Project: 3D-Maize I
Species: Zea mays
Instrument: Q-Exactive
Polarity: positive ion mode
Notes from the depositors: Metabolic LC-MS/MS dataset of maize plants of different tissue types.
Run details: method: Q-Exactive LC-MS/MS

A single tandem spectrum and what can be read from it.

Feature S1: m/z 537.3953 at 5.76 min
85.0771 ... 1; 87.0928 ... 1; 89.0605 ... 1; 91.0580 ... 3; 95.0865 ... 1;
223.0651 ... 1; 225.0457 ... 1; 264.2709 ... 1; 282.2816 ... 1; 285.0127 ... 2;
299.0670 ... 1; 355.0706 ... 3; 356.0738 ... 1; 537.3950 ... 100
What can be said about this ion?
Best ion formula, uncertain: C35H53O4+. A better scan would help confirm this.
